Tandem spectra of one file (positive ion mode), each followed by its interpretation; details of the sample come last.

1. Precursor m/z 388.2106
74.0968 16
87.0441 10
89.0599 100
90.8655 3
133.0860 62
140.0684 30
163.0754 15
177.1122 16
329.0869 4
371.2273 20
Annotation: Ion formula probably C22H30NO5+. Retention time: 0.7 min.

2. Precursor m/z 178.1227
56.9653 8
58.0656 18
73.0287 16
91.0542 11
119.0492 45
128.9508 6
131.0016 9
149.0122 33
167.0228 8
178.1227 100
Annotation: Tentatively trimethyl(phenacyl)azanium, C[N+](C)(C)CC(=O)c1ccccc1 or a related isomer (C11H16NO, [M]+). Retention time: 0.9 min.

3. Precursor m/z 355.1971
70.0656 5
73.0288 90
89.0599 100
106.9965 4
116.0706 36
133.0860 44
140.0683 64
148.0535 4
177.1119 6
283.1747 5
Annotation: C15H31O9+; most likely C15H30O9 as [M+H]+. No structure assigned. Class: Carboxylic acids and derivatives. A better scan would help confirm this. Retention time: 0.7 min.
Chance of each structure for C15H30O9 [M+H]+: 0.20 O=COCCOCCOCCOCCOCCOCCOCCO (in silico); 0.80 other

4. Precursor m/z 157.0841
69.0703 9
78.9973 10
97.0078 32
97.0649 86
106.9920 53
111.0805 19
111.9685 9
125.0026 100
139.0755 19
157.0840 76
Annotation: Ion formula probably C6H14NaO3+. A better scan would help confirm this. Retention time: 0.7 min.

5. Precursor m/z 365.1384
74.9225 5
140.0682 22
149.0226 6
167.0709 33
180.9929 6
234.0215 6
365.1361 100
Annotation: Ion formula probably C20H22NaO5+. A better scan would help confirm this. Retention time: 0.7 min.

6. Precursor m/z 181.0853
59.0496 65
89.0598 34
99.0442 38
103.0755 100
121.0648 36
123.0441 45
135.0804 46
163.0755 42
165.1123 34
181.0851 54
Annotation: Composition C10H13O3+; not identified further. A better scan would help confirm this. Retention time: 0.8 min.

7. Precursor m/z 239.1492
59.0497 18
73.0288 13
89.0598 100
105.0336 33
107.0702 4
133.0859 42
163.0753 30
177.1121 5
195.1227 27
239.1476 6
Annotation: Likely pentaethylene glycol, OCCOCCOCCOCCOCCO or a close isomer (C10H22O6, [M+H]+). Class: Organooxygen compounds. Retention time: 0.8 min.
Chance of each structure for C10H22O6 [M+H]+: 0.45 pentaethylene glycol, OCCOCCOCCOCCOCCO; 0.55 other

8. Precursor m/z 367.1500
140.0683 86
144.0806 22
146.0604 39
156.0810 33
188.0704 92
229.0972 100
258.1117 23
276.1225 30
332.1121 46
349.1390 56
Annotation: Likely 1-beta-D-Glucopyranosyl-L-tryptophan, NC(Cc1cn(C2OC(CO)C(O)C(O)C2O)c2ccccc12)C(=O)O or a close isomer (C17H22N2O7, [M+H]+). Retention time: 0.8 min.
Chance of each structure for C17H22N2O7 [M+H]+: 0.30 Tryptophan 2-C-mannoside, NC(Cc1c(C2OC(CO)C(O)C(O)C2O)[nH]c2ccccc12)C(=O)O; 0.22 1-beta-D-Glucopyranosyl-L-tryptophan, NC(Cc1cn(C2OC(CO)C(O)C(O)C2O)c2ccccc12)C(=O)O; 0.03 O=C(O)C1Cc2c([nH]c3ccccc23)C(C(O)C(O)C(O)C(O)CO)N1; 0.45 other

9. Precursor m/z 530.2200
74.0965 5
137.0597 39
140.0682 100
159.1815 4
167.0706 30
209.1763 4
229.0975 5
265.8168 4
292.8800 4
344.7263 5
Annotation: Ion formula probably C24H36NO12+. A better scan would help confirm this. Some main peaks are unassigned, so the spectrum may be mixed. Retention time: 0.9 min.

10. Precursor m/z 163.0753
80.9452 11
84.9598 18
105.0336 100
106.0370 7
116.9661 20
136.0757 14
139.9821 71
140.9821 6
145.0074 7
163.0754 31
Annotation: Composition C10H11O2+; not identified further. Possibly formed in the source. Some main peaks are unassigned, so the spectrum may be mixed. Retention time: 0.9 min.

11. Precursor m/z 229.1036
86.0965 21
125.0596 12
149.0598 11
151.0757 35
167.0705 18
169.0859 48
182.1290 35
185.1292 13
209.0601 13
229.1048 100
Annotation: No annotation. Retention time: 0.8 min.

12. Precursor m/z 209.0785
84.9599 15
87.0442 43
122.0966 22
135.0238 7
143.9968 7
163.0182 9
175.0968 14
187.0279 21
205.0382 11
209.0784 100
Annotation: Ion formula probably C9H14NaO4+. Retention time: 0.7 min.

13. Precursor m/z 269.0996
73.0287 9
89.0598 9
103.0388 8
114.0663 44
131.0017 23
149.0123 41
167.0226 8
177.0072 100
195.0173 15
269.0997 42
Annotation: Low-mass fragments fit 103.0388 C4H7O3+, 89.0598 C4H9O2+, 73.0287 C3H5O2+. Retention time: 0.9 min.

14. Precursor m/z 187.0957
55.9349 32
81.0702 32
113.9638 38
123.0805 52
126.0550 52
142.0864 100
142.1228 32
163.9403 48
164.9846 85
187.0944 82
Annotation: Losses from the precursor: CH2O2 + H2O to 123.0805. Low-mass fragments fit 81.0702 C6H9+. Retention time: 0.7 min.

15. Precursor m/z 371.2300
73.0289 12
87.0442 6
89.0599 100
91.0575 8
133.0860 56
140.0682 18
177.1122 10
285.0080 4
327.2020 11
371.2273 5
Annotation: [M+H]+ of C16H34O9; best candidate, uncertain: Octaethylene glycol, OCCOCCOCCOCCOCCOCCOCCOCCO. Retention time: 0.7 min.
Chance of each structure for C16H34O9 [M+H]+: 0.65 Octaethylene glycol, OCCOCCOCCOCCOCCOCCOCCOCCO; 0.35 other

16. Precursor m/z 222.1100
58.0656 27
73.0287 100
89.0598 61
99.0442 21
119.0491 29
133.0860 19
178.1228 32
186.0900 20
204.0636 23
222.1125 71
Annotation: C12H16NO3+; most likely C12H15NO3 as [M+H]+. No structure assigned. Retention time: 1.0 min.

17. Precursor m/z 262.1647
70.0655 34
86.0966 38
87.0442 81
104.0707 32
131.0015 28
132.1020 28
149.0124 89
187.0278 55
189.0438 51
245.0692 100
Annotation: Composition C12H24NO5+; not identified further. A better scan would help confirm this. Retention time: 0.8 min.

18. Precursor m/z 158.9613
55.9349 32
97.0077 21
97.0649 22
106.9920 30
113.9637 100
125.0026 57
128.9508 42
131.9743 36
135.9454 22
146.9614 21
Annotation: Reads as inorganic or metal-containing ion. Retention time: 0.9 min.

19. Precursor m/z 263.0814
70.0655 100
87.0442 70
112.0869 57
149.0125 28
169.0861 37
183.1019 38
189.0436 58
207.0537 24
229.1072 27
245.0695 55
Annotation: Tentative formulas, best first: C8H15N4O4S+ (score 0.19, explains 73%). Low-mass fragments fit 87.0442 C4H7O2+, 70.0655 C4H8N+. Possible markers: 70.0655 (proline immonium). Retention time: 0.9 min.

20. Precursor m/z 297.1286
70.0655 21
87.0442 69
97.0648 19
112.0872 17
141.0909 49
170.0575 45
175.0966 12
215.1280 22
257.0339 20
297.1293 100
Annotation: Low-mass fragments fit 87.0442 C4H7O2+, 70.0655 C4H8N+. Possible markers: 70.0655 (proline immonium). Retention time: 0.9 min.

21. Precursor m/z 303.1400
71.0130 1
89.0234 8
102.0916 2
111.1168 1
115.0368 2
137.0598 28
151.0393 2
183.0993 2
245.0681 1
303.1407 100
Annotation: Low-mass fragments fit 111.1168 C8H15+, 89.0234 C3H5O3+, 71.0130 C3H3O2+. Retention time: 1.0 min.

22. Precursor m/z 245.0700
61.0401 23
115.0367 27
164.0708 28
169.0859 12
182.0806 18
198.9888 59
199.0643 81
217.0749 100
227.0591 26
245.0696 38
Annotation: Reads as metal adduct ion. Retention time: 0.9 min.

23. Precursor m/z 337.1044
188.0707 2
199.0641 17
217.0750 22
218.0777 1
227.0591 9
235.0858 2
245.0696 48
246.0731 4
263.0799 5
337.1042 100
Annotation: Ion formula probably C18H18NaO5+. A better scan would help confirm this. Retention time: 1.0 min.

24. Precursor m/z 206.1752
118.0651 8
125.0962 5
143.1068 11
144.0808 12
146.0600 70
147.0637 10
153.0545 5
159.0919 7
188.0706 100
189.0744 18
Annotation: Ion formula probably C10H24NO3+. A better scan would help confirm this. Some main peaks are unassigned, so the spectrum may be mixed. Retention time: 0.9 min.

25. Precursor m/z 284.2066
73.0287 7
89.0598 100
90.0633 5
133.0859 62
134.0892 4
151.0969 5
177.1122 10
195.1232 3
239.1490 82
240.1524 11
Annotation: [M+NH4]+ of C12H26O6; best candidate, uncertain: 3,6,9,12,15-Pentaoxaheptadecan-1-ol, CCOCCOCCOCCOCCOCCO. Class: Organooxygen compounds. Retention time: 0.9 min.
Chance of each structure for C12H26O6 [M+NH4]+: 0.55 3,6,9,12,15-Pentaoxaheptadecan-1-ol, CCOCCOCCOCCOCCOCCO; 0.45 other

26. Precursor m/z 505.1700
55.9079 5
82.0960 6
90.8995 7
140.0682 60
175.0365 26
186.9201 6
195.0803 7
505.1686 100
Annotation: Ion formula probably C23H30NaO11+. A better scan would help confirm this. Retention time: 1.0 min.

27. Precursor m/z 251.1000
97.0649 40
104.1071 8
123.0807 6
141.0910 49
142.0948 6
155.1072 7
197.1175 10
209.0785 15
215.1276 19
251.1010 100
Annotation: Ion formula probably C10H16N2NaO4+. This ion alone may not settle the call. Retention time: 0.8 min.

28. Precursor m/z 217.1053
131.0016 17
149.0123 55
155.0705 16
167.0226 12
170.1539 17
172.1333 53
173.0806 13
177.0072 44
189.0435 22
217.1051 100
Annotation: Ion formula probably C9H14N4NaO+. A better scan would help confirm this. Some main peaks are unassigned, so the spectrum may be mixed. Retention time: 0.9 min.

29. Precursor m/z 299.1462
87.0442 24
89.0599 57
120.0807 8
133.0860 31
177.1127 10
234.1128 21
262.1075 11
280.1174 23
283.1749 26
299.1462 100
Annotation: Low-mass fragments fit 120.0807 C8H10N+, 89.0599 C4H9O2+, 87.0442 C4H7O2+. Possible markers: 89.0599 (polyethylene glycol unit). Retention time: 0.7 min.

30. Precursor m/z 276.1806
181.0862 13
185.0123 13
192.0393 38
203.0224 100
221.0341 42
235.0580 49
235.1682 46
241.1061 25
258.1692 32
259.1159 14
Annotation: Ion formula probably C13H26NO5+. A better scan would help confirm this. Some main peaks are unassigned, so the spectrum may be mixed. Retention time: 0.9 min.

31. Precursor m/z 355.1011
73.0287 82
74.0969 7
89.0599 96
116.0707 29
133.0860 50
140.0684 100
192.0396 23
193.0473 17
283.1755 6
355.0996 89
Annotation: Ion formula probably C14H20NaO9+. Retention time: 0.7 min.
Chance of each structure for C14H20O9 [M+Na]+: 0.24 Koaburaside, COc1cc(OC2OC(CO)C(O)C(O)C2O)cc(OC)c1O; 0.06 Leonuriside A, COc1cc(O)cc(OC)c1OC1OC(CO)C(O)C(O)C1O; 0.70 other

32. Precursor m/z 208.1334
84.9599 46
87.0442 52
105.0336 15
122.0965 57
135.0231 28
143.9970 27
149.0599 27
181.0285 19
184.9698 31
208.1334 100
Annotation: Ion formula probably C12H18NO2+. Retention time: 0.7 min.

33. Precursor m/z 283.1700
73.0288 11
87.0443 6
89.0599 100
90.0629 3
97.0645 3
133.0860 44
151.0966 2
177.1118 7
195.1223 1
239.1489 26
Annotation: Low-mass fragments fit 89.0599 C4H9O2+, 87.0443 C4H7O2+, 73.0288 C3H5O2+. Possible markers: 89.0599 (polyethylene glycol unit). Retention time: 0.8 min.

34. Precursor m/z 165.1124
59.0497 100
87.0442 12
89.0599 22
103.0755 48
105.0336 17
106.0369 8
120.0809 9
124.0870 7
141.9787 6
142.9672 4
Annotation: [M+H]+ of C7H16O4; best candidate, uncertain: Triethylene glycol monomethyl ether, COCCOCCOCCO. Class: Organooxygen compounds. Retention time: 0.8 min.
Chance of each structure for C7H16O4 [M+H]+: 0.64 Triethylene glycol monomethyl ether, COCCOCCOCCO; 0.36 other

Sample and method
Species: Homo sapiens
MS platform: Q Exactive
Time: day 1
Material: feces
Extract: ethanol-water (9:1)
Method: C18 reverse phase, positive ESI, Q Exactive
